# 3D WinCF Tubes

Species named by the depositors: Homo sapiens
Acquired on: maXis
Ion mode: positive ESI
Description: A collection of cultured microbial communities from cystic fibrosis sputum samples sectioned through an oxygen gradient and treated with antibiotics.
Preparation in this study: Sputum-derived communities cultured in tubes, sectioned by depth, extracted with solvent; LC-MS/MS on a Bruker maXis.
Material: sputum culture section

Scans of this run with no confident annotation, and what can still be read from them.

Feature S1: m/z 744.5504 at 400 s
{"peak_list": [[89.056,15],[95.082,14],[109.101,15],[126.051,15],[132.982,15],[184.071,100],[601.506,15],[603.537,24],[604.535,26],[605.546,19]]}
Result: Ion formula probably C41H79NO8P+.

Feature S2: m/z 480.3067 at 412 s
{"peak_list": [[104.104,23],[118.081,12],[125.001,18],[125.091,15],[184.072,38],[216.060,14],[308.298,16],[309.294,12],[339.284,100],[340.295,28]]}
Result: Composition C23H47NO7P+; not identified further.

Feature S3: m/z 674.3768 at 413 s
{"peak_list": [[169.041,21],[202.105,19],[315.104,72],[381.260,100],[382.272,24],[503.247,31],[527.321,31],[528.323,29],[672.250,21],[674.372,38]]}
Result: Ion formula probably C32H58NaO13+. What was isolated is the M+1 isotope of that ion.

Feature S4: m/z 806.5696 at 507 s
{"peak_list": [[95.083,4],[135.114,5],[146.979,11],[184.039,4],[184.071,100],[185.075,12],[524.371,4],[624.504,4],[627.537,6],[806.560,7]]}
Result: Probably PC 38:6, C46H80NO8P, as [M+H]+.
Peaks: m/z 806.560 C46H81NO8P+ (precursor); m/z 627.537 C41H71O4+ (loss of C5H10NO4P)

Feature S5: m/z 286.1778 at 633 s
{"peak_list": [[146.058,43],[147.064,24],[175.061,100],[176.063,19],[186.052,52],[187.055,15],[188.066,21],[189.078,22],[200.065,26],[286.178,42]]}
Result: Ion formula probably C18H24NO2+. A better scan would help confirm this. Some main peaks are unassigned, so the spectrum may be mixed.

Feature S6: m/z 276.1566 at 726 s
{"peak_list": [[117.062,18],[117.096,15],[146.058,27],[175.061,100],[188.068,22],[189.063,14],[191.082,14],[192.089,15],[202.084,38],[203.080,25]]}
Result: Ion formula probably C16H22NO3+. A better scan would help confirm this. Some main peaks are unassigned, so the spectrum may be mixed.
